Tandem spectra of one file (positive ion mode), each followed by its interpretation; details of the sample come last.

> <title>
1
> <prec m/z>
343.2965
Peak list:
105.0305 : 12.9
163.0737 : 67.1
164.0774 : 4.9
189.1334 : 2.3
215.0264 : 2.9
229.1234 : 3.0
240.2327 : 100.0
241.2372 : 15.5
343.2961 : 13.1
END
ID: Tentative composition C19H39N2O3+. A better scan would help confirm this. Elutes at 4.5 min.

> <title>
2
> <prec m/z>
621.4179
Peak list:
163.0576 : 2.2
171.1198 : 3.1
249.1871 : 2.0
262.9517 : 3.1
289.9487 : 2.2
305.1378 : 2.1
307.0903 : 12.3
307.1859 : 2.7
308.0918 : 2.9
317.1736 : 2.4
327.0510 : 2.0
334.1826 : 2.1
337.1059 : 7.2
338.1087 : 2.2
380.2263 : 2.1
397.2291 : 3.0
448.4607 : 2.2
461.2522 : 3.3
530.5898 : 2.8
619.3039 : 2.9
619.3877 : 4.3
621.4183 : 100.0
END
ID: Composition C30H62NaO11+; not identified further. This ion alone may not settle the call. Elutes at 4.9 min.

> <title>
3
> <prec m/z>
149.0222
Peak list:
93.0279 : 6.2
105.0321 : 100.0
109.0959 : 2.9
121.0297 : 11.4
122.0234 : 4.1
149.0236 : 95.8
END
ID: Tentative composition C8H5O3+. A better scan would help confirm this. Elutes at 4.6 min.

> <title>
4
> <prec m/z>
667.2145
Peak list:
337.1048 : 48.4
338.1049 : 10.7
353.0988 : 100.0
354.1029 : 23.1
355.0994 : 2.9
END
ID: Tentative formulas, best first: C36H36NaO11+ 0.43. Elutes at 4.5 min.

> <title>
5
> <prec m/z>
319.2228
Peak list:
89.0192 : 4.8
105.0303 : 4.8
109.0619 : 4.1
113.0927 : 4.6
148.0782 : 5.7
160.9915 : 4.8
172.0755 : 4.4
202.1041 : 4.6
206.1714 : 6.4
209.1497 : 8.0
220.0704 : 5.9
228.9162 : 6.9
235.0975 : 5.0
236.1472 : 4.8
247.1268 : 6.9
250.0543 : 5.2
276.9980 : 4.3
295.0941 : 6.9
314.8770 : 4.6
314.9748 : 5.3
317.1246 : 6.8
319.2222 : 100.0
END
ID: Tentative composition C18H32NaO3+. This ion alone may not settle the call. Elutes at 4.7 min.

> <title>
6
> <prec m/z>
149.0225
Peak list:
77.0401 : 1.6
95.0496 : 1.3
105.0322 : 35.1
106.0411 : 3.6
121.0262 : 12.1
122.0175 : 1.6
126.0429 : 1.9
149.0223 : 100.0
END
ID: Composition C8H5O3+; not identified further. A better scan would help confirm this. Elutes at 4.5 min.
Fragment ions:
- 105.0322 = C7H5O+
- 149.0223 = C8H5O3+ (precursor)

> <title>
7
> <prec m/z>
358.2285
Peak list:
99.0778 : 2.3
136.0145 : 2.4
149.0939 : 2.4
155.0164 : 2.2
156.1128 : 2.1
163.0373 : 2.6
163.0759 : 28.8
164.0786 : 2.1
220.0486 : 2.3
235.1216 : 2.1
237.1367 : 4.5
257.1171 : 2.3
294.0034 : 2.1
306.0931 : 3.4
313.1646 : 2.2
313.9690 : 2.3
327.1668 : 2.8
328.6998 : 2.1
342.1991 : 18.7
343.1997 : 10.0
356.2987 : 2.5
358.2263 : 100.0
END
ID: Tentative composition C24H28N3+. A better scan would help confirm this. Elutes at 4.8 min.

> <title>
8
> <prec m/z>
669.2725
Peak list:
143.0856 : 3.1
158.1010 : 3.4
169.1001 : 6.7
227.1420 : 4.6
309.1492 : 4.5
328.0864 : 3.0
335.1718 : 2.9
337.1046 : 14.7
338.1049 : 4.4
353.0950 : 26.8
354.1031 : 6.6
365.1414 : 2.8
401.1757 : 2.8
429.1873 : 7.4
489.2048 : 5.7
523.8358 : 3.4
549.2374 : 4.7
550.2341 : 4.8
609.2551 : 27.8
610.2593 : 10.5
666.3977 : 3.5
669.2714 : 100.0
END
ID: Tentative composition C30H46NaO15+. A better scan would help confirm this. Elutes at 4.6 min.
Fragment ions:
- 143.0856 = C11H11+
- 169.1001 = C13H13+
- 227.1420 = C16H19O+
- 354.1031 = C27H14O+•
- 401.1757 = C17H30NaO9+
- 429.1873 = C22H30NaO7+
- 550.2341 = C26H39NaO11+•
- 669.2714 = C30H46NaO15+ (precursor)

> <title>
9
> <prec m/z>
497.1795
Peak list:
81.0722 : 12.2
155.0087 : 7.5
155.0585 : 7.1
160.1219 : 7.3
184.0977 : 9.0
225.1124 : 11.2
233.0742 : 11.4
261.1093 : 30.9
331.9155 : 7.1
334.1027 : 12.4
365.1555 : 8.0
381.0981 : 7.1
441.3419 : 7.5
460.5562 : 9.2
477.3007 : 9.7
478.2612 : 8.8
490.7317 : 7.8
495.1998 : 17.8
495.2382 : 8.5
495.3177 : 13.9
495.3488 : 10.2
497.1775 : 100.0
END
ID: Tentative composition C25H30NaO9+. A better scan would help confirm this. Elutes at 4.8 min.

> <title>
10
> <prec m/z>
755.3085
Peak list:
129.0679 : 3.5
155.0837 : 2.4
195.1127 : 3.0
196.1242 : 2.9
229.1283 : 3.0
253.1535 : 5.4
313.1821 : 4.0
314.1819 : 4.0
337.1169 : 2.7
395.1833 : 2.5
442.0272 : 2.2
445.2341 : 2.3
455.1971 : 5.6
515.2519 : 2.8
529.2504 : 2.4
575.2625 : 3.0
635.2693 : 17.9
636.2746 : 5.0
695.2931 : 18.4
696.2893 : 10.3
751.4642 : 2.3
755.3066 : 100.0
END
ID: Tentative composition C34H52NaO17+. A better scan would help confirm this. Elutes at 4.8 min.

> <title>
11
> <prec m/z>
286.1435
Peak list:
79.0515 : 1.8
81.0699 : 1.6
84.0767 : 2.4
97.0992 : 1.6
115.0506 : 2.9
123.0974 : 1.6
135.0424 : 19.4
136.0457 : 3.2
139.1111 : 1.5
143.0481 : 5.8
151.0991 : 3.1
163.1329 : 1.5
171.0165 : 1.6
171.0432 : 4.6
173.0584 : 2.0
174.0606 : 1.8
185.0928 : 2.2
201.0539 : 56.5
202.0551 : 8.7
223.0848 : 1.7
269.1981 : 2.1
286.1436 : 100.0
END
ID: Composition C17H20NO3+; not identified further. A better scan would help confirm this. Elutes at 4.8 min.
Fragment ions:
- 143.0481 = C10H7O+
- 171.0432 = C11H7O2+
- 201.0539 = C12H9O3+
- 286.1436 = C17H20NO3+ (precursor)

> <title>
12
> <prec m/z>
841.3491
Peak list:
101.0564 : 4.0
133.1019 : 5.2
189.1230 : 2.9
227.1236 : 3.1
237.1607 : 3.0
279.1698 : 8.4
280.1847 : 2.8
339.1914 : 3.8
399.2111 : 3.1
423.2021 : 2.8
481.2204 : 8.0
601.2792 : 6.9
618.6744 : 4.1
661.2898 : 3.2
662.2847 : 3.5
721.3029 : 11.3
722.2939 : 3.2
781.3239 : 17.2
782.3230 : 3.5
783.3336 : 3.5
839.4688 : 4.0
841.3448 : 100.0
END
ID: Tentative composition C38H58NaO19+. A better scan would help confirm this. Elutes at 5.0 min.
Fragment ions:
- 227.1236 = C10H20NaO4+
- 279.1698 = C18H24NaO+
- 339.1914 = C20H28NaO3+
- 601.2792 = C27H46NaO13+
- 781.3239 = C36H54NaO17+
- 841.3448 = C38H58NaO19+ (precursor)

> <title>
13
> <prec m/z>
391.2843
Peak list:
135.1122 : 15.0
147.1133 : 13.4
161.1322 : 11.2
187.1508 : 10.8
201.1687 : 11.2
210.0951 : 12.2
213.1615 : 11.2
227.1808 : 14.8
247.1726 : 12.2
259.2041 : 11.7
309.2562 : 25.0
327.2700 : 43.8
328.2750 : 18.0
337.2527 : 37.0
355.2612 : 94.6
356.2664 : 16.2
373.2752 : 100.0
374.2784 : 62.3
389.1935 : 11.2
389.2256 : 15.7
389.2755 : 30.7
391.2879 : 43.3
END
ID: Composition C24H39O4+; not identified further. Elutes at 4.8 min.

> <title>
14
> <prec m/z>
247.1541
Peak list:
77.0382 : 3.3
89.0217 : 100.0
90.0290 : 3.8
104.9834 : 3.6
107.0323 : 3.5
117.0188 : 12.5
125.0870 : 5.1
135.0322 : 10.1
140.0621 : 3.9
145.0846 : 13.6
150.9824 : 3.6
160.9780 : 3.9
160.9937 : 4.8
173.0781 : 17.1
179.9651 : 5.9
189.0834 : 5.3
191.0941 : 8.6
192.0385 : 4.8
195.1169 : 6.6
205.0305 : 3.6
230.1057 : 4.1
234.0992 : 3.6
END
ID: Tentative composition C12H23O5+. A better scan would help confirm this. Much of the strong signal is not assigned to this ion. Elutes at 4.7 min.

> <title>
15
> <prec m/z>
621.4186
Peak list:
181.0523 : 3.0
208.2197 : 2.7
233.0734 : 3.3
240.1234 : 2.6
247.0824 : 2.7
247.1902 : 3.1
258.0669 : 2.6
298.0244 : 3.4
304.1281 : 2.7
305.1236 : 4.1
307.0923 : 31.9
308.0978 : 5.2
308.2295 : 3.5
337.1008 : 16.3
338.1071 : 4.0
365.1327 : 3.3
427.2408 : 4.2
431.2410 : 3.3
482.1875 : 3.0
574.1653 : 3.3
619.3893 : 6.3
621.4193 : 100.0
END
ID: Composition C30H62NaO11+; not identified further. This ion alone may not settle the call. Elutes at 4.9 min.

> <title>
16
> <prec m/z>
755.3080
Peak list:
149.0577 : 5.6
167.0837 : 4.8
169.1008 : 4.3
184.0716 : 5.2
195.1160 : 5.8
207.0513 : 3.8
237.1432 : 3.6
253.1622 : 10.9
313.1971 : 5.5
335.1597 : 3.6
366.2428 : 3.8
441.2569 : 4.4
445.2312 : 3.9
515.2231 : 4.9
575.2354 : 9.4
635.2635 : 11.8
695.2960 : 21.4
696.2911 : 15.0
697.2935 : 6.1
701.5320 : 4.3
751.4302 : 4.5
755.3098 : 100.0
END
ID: Composition C34H52NaO17+; not identified further. A better scan would help confirm this. Elutes at 4.8 min.

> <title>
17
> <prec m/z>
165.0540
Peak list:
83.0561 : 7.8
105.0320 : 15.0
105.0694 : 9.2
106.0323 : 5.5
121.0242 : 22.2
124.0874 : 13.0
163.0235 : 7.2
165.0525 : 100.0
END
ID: Precursor loses C2H4O2 to 105.0320. Low-mass fragments fit 105.0694 C8H9+. Elutes at 4.5 min.

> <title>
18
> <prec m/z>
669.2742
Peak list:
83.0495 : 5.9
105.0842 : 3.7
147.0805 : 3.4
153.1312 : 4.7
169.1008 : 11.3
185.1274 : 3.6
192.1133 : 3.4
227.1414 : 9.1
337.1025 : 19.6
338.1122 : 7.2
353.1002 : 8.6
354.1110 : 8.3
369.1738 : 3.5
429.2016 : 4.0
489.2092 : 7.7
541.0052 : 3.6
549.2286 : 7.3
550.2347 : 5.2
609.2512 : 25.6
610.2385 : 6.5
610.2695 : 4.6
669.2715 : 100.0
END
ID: Tentative composition C30H46NaO15+. A better scan would help confirm this. Elutes at 4.6 min.
Fragment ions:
- 83.0495 = C5H7O+
- 147.0805 = C10H11O+
- 169.1008 = C13H13+
- 192.1133 = C12H16O2+•
- 227.1414 = C16H19O+
- 353.1002 = C20H17O6+
- 369.1738 = C15H29O10+
- 489.2092 = C24H34NaO9+
- 549.2286 = C26H38NaO11+
- 550.2347 = C26H39NaO11+•
- 669.2715 = C30H46NaO15+ (precursor)

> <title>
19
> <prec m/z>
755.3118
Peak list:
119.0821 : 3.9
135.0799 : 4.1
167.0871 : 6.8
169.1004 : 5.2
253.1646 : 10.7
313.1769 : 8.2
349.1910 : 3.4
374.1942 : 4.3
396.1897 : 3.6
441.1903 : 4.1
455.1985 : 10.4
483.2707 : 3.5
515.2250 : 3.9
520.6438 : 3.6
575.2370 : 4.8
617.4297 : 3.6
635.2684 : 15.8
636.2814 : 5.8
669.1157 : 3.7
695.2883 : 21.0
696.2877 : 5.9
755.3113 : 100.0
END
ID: Tentative composition C34H52NaO17+. A better scan would help confirm this. Elutes at 4.8 min.
Fragment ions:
- 135.0799 = C9H11O+
- 169.1004 = C13H13+
- 253.1646 = C11H25O6+
- 313.1769 = C18H26NaO3+
- 396.1897 = C22H29NaO5+•
- 515.2250 = C26H36NaO9+
- 635.2684 = C32H43O13+
- 755.3113 = C34H52NaO17+ (precursor)

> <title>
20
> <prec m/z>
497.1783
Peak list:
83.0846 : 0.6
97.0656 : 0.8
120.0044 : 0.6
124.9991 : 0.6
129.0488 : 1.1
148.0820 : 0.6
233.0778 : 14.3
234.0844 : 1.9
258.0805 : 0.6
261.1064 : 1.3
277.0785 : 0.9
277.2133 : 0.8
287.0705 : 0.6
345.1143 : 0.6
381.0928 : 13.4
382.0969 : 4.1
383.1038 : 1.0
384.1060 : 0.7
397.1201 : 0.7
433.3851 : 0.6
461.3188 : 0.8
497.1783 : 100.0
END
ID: Tentative composition C25H30NaO9+. A better scan would help confirm this. Elutes at 5.0 min.
Fragment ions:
- 233.0778 = C11H14NaO4+
- 345.1143 = C13H22NaO9+
- 381.0928 = C19H18NaO7+
- 497.1783 = C25H30NaO9+ (precursor)

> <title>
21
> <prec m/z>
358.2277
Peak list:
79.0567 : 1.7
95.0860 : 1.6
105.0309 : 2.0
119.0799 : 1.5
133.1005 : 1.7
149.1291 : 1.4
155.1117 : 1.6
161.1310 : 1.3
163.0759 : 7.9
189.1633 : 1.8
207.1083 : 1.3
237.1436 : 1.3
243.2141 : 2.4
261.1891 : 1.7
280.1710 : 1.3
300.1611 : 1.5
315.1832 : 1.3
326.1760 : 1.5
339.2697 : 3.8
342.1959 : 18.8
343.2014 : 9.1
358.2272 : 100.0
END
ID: Tentative composition C24H28N3+. Elutes at 4.9 min.

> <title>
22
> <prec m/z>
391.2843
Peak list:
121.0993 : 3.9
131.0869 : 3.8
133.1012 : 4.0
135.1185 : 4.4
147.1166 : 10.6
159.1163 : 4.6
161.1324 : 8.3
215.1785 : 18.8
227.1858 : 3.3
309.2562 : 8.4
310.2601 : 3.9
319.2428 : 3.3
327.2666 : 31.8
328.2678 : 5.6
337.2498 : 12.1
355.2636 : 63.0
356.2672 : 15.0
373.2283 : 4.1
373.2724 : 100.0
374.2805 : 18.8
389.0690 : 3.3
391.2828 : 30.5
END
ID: [M+H]+ of C24H38O4; best candidate, uncertain: 12-Ketolithocholic acid, CC(CCC(=O)O)C1CCC2C3CCC4CC(O)CCC4(C)C3CC(=O)C12C. Elutes at 4.8 min.
Fragment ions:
- 147.1166 = C11H15+
- 159.1163 = C12H15+
- 161.1324 = C12H17+
- 215.1785 = C16H23+
- 309.2562 = C23H33+
- 327.2666 = C23H35O+
- 355.2636 = C24H35O2+
- 373.2724 = C24H37O3+
- 374.2805 = C24H38O3+•
- 391.2828 = C24H39O4+ (precursor)
Structure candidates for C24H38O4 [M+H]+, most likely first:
- 0.58 12-Ketolithocholic acid, CC(CCC(=O)O)C1CCC2C3CCC4CC(O)CCC4(C)C3CC(=O)C12C
- 0.07 CC(CCC(=O)O)C1CCC2C3CCC4CCCCC4(C)C3C(=O)C(O)C12C
- 0.04 3beta-Hydroxy-11-oxo-5beta-cholan-24-oic Acid, CC(CCC(=O)O)C1CCC2C3CCC4CC(O)CCC4(C)C3C(=O)CC12C
- 0.04 3a,7k-chenodeoxy-cholic-acid, CC(CCC(=O)O)C1CCC2C3C(=O)CC4CC(O)CCC4(C)C3CCC12C
- 0.04 7beta-Hydroxy-12-oxo-5beta-cholan-24-oic Acid, CC(CCC(=O)O)C1CCC2C3C(O)CC4CCCCC4(C)C3CC(=O)C12C
- 0.23 other

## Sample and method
Species: Homo sapiens
MS platform: maXis
Study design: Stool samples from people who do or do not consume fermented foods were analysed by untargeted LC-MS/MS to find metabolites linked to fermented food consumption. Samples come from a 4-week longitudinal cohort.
Material: feces
Title: Danone fermentation study
Keywords: fecal, fermentation, fermented foods
MassIVE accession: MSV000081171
